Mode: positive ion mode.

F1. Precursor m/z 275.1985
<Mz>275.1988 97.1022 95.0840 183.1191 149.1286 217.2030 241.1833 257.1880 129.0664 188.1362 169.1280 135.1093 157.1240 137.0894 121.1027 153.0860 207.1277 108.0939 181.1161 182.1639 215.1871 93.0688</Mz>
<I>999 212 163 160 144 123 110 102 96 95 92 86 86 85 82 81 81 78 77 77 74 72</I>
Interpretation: The ion is C18H27O2+. This scan alone may not settle the call. Retention 294 s.

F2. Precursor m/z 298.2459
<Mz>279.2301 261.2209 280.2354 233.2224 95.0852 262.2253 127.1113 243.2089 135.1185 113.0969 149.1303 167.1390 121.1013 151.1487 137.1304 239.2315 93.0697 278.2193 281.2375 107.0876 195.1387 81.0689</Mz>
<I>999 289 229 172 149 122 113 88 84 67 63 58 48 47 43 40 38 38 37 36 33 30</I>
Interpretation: Ion formula probably C18H33O3+. What was isolated is the M+1 isotope of that ion. Confidence 0.75. Retention 294 s.

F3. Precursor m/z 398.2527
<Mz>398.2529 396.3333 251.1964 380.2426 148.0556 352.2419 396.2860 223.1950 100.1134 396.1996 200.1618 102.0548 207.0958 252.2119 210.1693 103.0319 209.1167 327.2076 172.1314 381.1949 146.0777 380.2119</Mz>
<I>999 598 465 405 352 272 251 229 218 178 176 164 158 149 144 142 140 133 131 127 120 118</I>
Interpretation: Mass differences fit H2O to 380.2426. By mass alone: 102.0548 C4H8NO2+, 100.1134 C6H14N+. Retention 296 s.

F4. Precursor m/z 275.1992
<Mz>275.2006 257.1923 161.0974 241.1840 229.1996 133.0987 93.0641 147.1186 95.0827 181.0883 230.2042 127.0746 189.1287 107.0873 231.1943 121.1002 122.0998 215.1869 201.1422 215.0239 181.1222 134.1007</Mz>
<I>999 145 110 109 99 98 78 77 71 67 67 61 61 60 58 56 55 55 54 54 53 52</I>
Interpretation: The ion is C18H27O2+. Retention 298 s.

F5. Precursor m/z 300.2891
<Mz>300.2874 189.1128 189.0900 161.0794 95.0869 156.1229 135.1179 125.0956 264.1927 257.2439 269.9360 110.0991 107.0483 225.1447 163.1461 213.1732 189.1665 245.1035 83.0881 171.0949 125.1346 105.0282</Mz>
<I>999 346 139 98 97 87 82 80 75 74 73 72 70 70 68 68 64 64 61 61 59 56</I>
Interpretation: Ion formula probably C18H38NO2+. Retention 298 s.

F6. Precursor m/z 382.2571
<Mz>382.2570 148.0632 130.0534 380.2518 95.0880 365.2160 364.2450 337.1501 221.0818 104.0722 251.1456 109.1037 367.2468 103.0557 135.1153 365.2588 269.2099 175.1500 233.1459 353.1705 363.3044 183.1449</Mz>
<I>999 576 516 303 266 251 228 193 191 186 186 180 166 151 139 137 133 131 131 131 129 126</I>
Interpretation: Ion formula probably C21H36NO5+. Retention 298 s.

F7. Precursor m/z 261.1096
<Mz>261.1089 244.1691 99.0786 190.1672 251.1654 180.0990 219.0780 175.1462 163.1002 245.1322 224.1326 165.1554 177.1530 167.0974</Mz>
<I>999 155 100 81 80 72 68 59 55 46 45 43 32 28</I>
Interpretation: Ion formula probably C13H18NaO4+. Another ion of the same compound would help confirm this. Retention 300 s.

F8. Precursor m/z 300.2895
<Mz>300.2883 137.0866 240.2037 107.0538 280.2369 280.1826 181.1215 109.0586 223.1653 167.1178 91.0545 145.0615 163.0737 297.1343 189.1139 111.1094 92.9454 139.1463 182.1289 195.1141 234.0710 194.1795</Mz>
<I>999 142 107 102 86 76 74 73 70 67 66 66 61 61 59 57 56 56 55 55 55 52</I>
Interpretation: Ion formula probably C18H38NO2+. This scan alone may not settle the call. Retention 300 s.

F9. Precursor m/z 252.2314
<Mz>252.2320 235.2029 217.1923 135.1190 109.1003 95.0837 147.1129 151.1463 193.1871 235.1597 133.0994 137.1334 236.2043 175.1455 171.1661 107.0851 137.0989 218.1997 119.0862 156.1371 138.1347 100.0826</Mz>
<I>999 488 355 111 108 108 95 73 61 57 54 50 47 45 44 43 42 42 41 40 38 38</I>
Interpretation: Ion formula probably C16H30NO+. This scan alone may not settle the call. Retention 301 s.

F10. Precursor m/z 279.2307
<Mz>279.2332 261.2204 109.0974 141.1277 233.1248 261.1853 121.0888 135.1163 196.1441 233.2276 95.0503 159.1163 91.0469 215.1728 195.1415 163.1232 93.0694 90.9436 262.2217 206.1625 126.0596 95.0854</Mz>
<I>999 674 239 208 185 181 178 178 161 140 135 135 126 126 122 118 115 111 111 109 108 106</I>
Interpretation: The ion is C18H31O2+. Retention 301 s.

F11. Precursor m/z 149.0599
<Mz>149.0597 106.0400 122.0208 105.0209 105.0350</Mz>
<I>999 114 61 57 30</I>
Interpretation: Ion formula probably C9H9O2+. Confidence 0.52. Retention 301 s.
Peaks:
149.0597 C9H9O2+ precursor
105.0350 C7H5O+ (loss of C2H4O)
Structure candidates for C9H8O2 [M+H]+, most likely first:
0.18 4-methyl-2-benzofuran-5-ol, Cc1c(O)ccc2cocc12
0.05 5-methoxybicyclo[4.1.0]hepta-1(6),2,4-triene-3-carbaldehyde, COc1cc(C=O)cc2c1C2
0.03 C=c1cccc(OC)c1=C=O
0.74 not listed

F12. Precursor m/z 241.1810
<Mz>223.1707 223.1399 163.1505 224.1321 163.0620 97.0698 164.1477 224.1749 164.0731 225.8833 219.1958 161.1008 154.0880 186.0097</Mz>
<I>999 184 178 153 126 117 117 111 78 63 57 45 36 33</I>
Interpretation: Ion formula probably C14H25O3+. This scan alone may not settle the call. Confidence 0.79. Retention 301 s.
Peaks:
223.1707 C14H23O2+ (loss of H2O)

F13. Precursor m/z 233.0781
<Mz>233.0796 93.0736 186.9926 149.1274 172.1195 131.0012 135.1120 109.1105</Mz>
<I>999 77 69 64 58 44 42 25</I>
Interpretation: Ion formula probably C11H14NaO4+. Another ion of the same compound would help confirm this. Retention 301 s.

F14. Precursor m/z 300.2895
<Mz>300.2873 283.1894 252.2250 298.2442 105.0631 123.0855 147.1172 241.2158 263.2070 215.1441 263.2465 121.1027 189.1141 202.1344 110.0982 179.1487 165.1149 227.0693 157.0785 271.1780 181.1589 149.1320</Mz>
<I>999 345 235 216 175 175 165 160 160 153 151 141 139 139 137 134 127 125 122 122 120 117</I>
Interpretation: Ion formula probably C18H38NO2+. Some main peaks are unassigned, so the spectrum may be mixed. Retention 301 s.

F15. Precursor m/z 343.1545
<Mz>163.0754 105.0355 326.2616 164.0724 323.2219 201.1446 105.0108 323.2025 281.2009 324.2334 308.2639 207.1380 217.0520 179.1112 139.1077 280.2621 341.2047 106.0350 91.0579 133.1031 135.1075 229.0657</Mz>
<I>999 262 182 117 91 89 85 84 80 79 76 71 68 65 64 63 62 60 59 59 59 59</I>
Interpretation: Likely Di(propylene glycol) dibenzoate, CC(COCC(C)OC(=O)c1ccccc1)OC(=O)c1ccccc1 or a close isomer (C20H22O5, [M+H]+). Confidence 0.75. Retention 302 s.
Peaks:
229.0657 C17H9O+
217.0520 C12H9O4+
207.1380 C13H19O2+
163.0754 C10H11O2+
Structure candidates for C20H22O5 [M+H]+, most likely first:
0.43 Di(propylene glycol) dibenzoate, CC(COCC(C)OC(=O)c1ccccc1)OC(=O)c1ccccc1
0.06 2-(2-benzoyloxypropoxy)propyl benzoate, CC(COC(=O)c1ccccc1)OCC(C)OC(=O)c1ccccc1
0.05 3-(3-benzoyloxypropoxy)propyl benzoate, O=C(OCCCOCCCOC(=O)c1ccccc1)c1ccccc1
0.46 not listed

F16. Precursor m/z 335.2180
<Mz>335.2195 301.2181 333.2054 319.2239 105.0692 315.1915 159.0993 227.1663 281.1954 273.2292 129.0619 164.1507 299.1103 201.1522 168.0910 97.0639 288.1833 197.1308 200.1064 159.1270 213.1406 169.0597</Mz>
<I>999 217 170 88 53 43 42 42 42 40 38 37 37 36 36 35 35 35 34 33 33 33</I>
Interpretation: Ion formula probably C20H31O4+. This scan alone may not settle the call. Retention 302 s.

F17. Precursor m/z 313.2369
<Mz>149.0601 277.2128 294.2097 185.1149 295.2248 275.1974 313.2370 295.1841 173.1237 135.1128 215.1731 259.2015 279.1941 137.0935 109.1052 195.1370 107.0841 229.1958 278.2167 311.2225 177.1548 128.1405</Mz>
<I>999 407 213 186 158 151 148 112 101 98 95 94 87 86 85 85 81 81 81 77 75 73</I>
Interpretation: The ion is C18H33O4+. This scan alone may not settle the call. Retention 302 s.

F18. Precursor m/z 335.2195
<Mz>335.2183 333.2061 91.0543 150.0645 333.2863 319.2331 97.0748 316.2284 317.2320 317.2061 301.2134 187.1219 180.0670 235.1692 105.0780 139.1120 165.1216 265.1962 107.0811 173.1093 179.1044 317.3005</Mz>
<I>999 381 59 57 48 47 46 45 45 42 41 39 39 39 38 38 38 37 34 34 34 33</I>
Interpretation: Ion formula probably C20H31O4+. This scan alone may not settle the call. Retention 304 s.

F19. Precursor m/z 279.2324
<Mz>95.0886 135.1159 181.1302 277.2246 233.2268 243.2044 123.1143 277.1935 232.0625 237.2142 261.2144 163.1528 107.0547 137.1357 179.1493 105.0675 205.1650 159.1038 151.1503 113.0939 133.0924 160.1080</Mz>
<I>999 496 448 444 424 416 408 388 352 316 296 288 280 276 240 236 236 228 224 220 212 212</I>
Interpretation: Mass differences fit CH2O2 to 233.2268. Retention 304 s.

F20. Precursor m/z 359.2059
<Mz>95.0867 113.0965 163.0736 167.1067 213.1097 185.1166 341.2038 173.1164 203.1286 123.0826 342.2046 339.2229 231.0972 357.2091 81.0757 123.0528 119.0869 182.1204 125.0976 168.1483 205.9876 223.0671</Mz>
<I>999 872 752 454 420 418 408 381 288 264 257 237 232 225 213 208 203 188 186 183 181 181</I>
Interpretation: By mass alone: 125.0976 C8H13O+, 95.0867 C7H11+. Retention 304 s.

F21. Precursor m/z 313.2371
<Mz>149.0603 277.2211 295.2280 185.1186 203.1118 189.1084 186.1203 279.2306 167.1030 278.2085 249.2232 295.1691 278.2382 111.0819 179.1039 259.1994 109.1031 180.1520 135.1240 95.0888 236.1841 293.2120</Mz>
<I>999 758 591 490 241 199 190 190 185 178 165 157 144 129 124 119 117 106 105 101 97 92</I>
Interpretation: Ion formula probably C18H33O4+. Retention 305 s.

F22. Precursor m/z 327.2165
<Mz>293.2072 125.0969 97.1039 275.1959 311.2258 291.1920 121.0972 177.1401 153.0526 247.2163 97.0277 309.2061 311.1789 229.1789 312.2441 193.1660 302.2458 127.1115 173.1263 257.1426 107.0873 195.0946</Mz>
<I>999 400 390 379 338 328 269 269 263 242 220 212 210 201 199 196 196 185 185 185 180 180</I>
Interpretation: Ion formula probably C18H31O5+. This scan alone may not settle the call. Some main peaks are unassigned, so the spectrum may be mixed. Retention 306 s.

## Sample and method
Organism or sample type: Homo sapiens
Acquired on: maXis
Preparation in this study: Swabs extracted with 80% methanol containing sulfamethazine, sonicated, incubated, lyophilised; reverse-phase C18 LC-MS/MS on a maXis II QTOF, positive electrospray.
Material: skin swab
Clinical group: deceased
Method: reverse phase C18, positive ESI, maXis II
Treatment: decomposition of donor body outdoors
Extract: 80% methanol
Project: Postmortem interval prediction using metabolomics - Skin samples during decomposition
